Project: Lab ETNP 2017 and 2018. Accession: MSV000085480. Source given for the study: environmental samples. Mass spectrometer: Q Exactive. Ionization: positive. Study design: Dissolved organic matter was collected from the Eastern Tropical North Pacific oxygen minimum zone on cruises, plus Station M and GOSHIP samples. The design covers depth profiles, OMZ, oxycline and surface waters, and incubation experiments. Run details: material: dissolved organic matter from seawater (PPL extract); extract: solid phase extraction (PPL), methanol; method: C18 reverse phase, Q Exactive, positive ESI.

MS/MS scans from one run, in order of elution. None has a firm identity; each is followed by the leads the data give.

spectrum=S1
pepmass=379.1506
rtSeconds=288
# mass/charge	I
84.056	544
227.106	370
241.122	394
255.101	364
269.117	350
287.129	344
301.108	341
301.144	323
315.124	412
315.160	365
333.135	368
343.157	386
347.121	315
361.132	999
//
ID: Small ions: 84.056 C3H6N3+.

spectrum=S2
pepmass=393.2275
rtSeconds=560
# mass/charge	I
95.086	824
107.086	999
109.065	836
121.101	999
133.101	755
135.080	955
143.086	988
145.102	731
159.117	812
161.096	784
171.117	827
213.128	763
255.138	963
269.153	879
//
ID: Ion C22H33O6+, likely [M+H]+ of C22H32O6; structure open.
Peak formulas, by exact mass: 95.086 C7H11+; 107.086 C8H11+; 109.065 C7H9O+; 121.101 C9H13+; 133.101 C10H13+; 135.080 C9H11O+; 143.086 C11H11+; 145.102 C11H13+; 159.117 C12H15+; 161.096 C11H13O+; 171.117 C13H15+; 213.128 C15H17O+

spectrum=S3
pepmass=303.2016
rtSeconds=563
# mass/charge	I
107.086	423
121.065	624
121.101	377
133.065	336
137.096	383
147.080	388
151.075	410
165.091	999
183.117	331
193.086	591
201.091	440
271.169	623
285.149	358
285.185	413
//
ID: Unassigned.

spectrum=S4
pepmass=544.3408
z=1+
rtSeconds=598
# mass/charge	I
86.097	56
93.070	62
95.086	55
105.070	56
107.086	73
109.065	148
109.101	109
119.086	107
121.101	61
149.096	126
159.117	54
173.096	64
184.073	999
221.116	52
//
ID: Ion C28H51NO7P+, likely [M+H]+ of C28H50NO7P; structure open. Class: Glycerophospholipids.
Peak formulas, by exact mass: 86.097 C5H12N+; 93.070 C7H9+; 95.086 C7H11+; 105.070 C8H9+; 107.086 C8H11+; 109.065 C7H9O+; 109.101 C8H13+; 119.086 C9H11+; 121.101 C9H13+; 149.096 C10H13O+; 159.117 C12H15+; 173.096 C12H13O+; 184.073 C5H15NO4P+

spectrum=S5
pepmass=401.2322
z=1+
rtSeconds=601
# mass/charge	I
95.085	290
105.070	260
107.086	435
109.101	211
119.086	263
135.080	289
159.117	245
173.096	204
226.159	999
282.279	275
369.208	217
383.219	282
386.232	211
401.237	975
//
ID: Small ions: 159.117 C12H15+, 119.086 C9H11+, 109.101 C8H13+, 107.086 C8H11+, 105.070 C8H9+, 95.085 C7H11+.

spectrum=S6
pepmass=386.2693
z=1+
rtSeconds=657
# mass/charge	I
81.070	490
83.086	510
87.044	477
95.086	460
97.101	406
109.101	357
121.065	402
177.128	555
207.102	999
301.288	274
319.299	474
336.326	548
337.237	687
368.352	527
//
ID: Ion formula probably C24H36NO3+.
Peak formulas, by exact mass: 81.070 C6H9+; 83.086 C6H11+; 87.044 C4H7O2+; 95.086 C7H11+; 97.101 C7H13+; 109.101 C8H13+; 121.065 C8H9O+; 177.128 C12H17O+; 207.102 C12H15O3+
